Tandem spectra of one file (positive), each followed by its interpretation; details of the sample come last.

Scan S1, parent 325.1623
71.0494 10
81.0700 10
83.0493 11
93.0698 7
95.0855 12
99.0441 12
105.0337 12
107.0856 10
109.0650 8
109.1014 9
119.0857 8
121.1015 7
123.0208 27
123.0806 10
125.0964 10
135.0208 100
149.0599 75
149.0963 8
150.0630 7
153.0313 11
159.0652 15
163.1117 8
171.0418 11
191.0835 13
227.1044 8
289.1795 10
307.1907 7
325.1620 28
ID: Best ion formula, uncertain: C15H26NaO6+. This ion alone may not settle the call. (p = 0.55). Elutes at 237 s.
Peak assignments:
m/z 71.0494 C4H7O+
m/z 81.0700 C6H9+
m/z 83.0493 C5H7O+
m/z 93.0698 C7H9+
m/z 95.0855 C7H11+
m/z 99.0441 C5H7O2+
m/z 105.0337 C7H5O+
m/z 107.0856 C8H11+
m/z 109.0650 C7H9O+
m/z 109.1014 C8H13+
m/z 119.0857 C9H11+
m/z 121.1015 C9H13+
m/z 123.0806 C8H11O+
m/z 125.0964 C8H13O+
m/z 149.0599 C9H9O2+
m/z 149.0963 C10H13O+
m/z 159.0652 C7H11O4+
m/z 163.1117 C11H15O+
m/z 325.1620 C15H26NaO6+ precursor

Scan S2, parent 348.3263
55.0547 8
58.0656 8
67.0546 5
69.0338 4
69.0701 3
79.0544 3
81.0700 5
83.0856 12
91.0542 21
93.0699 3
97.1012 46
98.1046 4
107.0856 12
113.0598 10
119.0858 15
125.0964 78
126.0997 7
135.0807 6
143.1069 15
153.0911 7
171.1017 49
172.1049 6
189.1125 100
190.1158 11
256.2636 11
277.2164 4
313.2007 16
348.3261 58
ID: The ion is C23H42NO+. Elutes at 263 s.

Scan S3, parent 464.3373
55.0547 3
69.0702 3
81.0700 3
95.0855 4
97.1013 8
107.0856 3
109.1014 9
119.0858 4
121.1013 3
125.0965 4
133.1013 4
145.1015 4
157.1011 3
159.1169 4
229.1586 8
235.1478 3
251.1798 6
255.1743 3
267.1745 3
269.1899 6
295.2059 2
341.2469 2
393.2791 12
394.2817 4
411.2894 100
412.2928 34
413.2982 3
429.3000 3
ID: Likely formula C27H42O5 ([M+NH4]+, ion C27H46NO5+). Likely class: Steroids and steroid derivatives. (p = 0.84). Elutes at 265 s.
Peak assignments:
m/z 95.0855 C7H11+
m/z 97.1013 C7H13+
m/z 109.1014 C8H13+
m/z 229.1586 C16H21O+
m/z 251.1798 C19H23+
m/z 393.2791 C27H37O2+ (loss of H9NO3)
m/z 411.2894 C27H39O3+ (loss of 2 H2O + NH3)

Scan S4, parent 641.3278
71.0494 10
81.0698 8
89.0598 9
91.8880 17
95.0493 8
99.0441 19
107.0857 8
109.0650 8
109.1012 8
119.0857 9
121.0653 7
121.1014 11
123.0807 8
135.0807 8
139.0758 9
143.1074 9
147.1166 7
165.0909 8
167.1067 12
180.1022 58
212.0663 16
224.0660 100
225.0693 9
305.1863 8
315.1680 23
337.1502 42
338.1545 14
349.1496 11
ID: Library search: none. Formula: undetermined. Fragments with one fitting formula: 147.1166 C11H15+, 143.1074 C8H15O2+, 139.0758 C8H11O2+, 135.0807 C9H11O+, 123.0807 C8H11O+, 121.1014 C9H13+, 121.0653 C8H9O+, 119.0857 C9H11+, 109.1012 C8H13+, 109.0650 C7H9O+, 107.0857 C8H11+, 99.0441 C5H7O2+, 95.0493 C6H7O+, 89.0598 C4H9O2+, 81.0698 C6H9+, 71.0494 C4H7O+. Elutes at 270 s.

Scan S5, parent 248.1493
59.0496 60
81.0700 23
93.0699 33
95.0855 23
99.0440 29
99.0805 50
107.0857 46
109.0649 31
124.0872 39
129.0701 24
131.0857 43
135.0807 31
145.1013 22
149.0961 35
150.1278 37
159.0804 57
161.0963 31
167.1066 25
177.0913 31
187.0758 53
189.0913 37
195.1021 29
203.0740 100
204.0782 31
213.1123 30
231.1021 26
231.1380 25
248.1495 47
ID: The ion is C11H22NO5+. (p = 1.00). Elutes at 172 s.
Peak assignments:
m/z 59.0496 C3H7O+
m/z 81.0700 C6H9+
m/z 93.0699 C7H9+
m/z 95.0855 C7H11+
m/z 99.0440 C5H7O2+
m/z 99.0805 C6H11O+
m/z 107.0857 C8H11+
m/z 109.0649 C7H9O+
m/z 129.0701 C10H9+
m/z 131.0857 C10H11+
m/z 135.0807 C9H11O+
m/z 149.0961 C10H13O+ (loss of CH9NO4)
m/z 150.1278 C10H16N+ (loss of CH6O5)
m/z 159.0804 C11H11O+ (loss of H11NO4)
m/z 167.1066 C10H15O2+ (loss of CH7NO3)
m/z 177.0913 C11H13O2+ (loss of H9NO3)
m/z 195.1021 C11H15O3+ (loss of 2 H2O + NH3)
m/z 213.1123 C11H17O4+ (loss of H2O + NH3)
m/z 248.1495 C11H22NO5+ precursor

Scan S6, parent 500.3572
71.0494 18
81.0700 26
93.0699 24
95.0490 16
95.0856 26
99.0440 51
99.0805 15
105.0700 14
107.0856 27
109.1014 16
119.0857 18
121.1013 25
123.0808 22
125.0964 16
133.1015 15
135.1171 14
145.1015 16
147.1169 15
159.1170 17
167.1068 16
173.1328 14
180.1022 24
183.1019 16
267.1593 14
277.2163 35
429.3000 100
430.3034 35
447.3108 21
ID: The ion is C27H50NO7+. A better scan would help confirm this. (p = 0.95). Elutes at 249 s.
Peak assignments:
m/z 71.0494 C4H7O+
m/z 81.0700 C6H9+
m/z 93.0699 C7H9+
m/z 95.0490 C6H7O+
m/z 95.0856 C7H11+
m/z 99.0440 C5H7O2+
m/z 99.0805 C6H11O+
m/z 105.0700 C8H9+
m/z 107.0856 C8H11+
m/z 109.1014 C8H13+
m/z 119.0857 C9H11+
m/z 121.1013 C9H13+
m/z 123.0808 C8H11O+
m/z 125.0964 C8H13O+
m/z 133.1015 C10H13+
m/z 135.1171 C10H15+
m/z 145.1015 C11H13+
m/z 147.1169 C11H15+
m/z 159.1170 C12H15+
m/z 167.1068 C10H15O2+
m/z 173.1328 C13H17+
m/z 180.1022 C10H14NO2+
m/z 183.1019 C10H15O3+
m/z 267.1593 C15H23O4+
m/z 277.2163 C18H29O2+
m/z 429.3000 C27H41O4+ (loss of H9NO3)
m/z 447.3108 C27H43O5+ (loss of 2 H2O + NH3)

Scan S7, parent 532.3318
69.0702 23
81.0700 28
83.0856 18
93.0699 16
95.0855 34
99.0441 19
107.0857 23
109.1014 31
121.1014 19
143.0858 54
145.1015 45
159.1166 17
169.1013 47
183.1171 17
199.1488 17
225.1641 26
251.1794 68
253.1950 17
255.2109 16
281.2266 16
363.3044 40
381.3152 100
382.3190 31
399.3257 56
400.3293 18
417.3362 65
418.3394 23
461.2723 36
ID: Best ion formula, uncertain: C27H50NO7S+. (p = 0.59). Elutes at 254 s.
Peak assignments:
m/z 69.0702 C5H9+
m/z 81.0700 C6H9+
m/z 83.0856 C6H11+
m/z 93.0699 C7H9+
m/z 95.0855 C7H11+
m/z 99.0441 C5H7O2+
m/z 107.0857 C8H11+
m/z 109.1014 C8H13+
m/z 121.1014 C9H13+
m/z 143.0858 C11H11+
m/z 145.1015 C11H13+
m/z 159.1166 C12H15+
m/z 169.1013 C13H13+
m/z 183.1171 C14H15+
m/z 199.1488 C15H19+
m/z 225.1641 C17H21+
m/z 251.1794 C19H23+
m/z 253.1950 C19H25+
m/z 255.2109 C19H27+
m/z 281.2266 C21H29+
m/z 461.2723 C27H41O4S+ (loss of H9NO3)

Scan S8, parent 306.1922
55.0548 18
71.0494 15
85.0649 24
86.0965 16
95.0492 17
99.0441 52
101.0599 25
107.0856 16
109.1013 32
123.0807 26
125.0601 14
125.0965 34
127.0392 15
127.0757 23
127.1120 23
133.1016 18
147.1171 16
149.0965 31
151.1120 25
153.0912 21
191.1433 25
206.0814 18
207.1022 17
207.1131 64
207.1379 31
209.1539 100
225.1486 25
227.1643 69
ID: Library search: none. Formula: undetermined. Fragments with one fitting formula: 127.1120 C8H15O+, 127.0757 C7H11O2+, 125.0965 C8H13O+, 109.1013 C8H13+, 107.0856 C8H11+, 101.0599 C5H9O2+, 99.0441 C5H7O2+, 95.0492 C6H7O+, 86.0965 C5H12N+, 85.0649 C5H9O+, 71.0494 C4H7O+, 55.0548 C4H7+. Commonly read as 86.0965 (leucine or isoleucine immonium), though other structures fit. Elutes at 111 s.

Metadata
Organism or sample type: Homo sapiens
Mass spectrometer: Q Exactive
Study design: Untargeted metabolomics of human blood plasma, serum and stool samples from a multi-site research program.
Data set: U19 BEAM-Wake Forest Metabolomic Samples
